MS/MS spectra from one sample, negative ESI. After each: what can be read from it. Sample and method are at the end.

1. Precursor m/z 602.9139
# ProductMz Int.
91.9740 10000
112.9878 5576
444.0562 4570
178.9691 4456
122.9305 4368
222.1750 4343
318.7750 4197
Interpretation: Reads as inorganic or metal-containing ion. Eluted at 2123 s. CE 27.5.

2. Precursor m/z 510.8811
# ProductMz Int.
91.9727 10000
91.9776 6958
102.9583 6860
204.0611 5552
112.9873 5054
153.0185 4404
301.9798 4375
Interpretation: Reads as inorganic or metal-containing ion. Eluted at 1244 s. CE 27.5.

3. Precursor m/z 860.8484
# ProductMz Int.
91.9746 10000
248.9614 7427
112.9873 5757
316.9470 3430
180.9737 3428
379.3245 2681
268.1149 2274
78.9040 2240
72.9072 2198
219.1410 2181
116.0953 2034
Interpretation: Likely salt cluster ion: C13H13O26Na12-. Eluted at 1590 s. CE 27.5.

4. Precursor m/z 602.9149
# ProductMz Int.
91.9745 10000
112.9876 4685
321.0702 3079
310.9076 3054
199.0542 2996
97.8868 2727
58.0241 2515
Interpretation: Reads as inorganic or metal-containing ion. Eluted at 2165 s. CE 27.5.

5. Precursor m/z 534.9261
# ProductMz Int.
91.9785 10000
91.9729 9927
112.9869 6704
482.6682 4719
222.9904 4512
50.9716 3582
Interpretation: Reads as inorganic or metal-containing ion. Eluted at 2048 s. CE 27.5.

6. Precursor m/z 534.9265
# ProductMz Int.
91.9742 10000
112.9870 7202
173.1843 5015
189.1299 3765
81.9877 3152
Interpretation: Reads as inorganic or metal-containing ion. Eluted at 1348 s. CE 27.5.

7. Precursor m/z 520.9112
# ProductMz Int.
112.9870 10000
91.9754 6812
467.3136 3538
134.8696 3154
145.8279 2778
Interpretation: Reads as inorganic or metal-containing ion. Eluted at 1270 s. CE 27.5.

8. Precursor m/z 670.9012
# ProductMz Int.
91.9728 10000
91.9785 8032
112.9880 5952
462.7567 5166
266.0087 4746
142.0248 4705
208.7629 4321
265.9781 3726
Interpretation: Reads as inorganic or metal-containing ion. Eluted at 1242 s. CE 27.5.

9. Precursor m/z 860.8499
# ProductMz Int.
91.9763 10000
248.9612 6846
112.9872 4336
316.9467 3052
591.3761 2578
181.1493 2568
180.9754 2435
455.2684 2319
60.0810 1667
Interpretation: Likely salt cluster ion: C13H13O26Na12-. Eluted at 1248 s. CE 27.5.

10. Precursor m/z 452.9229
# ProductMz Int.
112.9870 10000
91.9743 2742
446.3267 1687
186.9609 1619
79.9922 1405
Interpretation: Reads as inorganic or metal-containing ion. Eluted at 1322 s. CE 27.5.

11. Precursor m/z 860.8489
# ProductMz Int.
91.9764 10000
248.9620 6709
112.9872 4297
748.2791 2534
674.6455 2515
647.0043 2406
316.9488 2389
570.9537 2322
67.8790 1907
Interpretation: Likely salt cluster ion: C13H13O26Na12-. Eluted at 2074 s. CE 27.5.

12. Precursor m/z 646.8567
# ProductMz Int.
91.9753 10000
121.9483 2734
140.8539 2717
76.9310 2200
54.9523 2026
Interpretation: Reads as inorganic or metal-containing ion. Eluted at 1244 s. CE 27.5.

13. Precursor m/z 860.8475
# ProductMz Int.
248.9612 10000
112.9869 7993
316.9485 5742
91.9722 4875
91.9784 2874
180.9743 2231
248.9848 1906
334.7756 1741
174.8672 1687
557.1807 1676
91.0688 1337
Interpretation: Likely salt cluster ion: C13H13O26Na12-. Eluted at 2202 s. CE 27.5.

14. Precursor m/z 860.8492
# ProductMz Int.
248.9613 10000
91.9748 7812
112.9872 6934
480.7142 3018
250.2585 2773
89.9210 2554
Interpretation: Likely salt cluster ion: C13H13O26Na12-. Eluted at 1546 s. CE 27.5.

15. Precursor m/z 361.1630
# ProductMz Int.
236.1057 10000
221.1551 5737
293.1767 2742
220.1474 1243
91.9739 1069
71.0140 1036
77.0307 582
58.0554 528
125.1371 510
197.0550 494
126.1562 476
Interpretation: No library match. Tentative formulas, best first: C20H25O6- (67% of fragment height). Eluted at 1310 s. CE 27.5.

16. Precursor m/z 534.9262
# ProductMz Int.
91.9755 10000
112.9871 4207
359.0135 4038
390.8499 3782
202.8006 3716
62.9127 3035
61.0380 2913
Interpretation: Reads as inorganic or metal-containing ion. Eluted at 1971 s. CE 27.5.

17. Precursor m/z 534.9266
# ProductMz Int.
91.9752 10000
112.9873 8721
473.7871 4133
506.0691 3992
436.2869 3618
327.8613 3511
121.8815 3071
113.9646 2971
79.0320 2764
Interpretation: Reads as inorganic or metal-containing ion. Eluted at 1546 s. CE 27.5.

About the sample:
Mass spectrometer: Thermo Q Exactive Orbitrap
This injection: run type: blank
Project: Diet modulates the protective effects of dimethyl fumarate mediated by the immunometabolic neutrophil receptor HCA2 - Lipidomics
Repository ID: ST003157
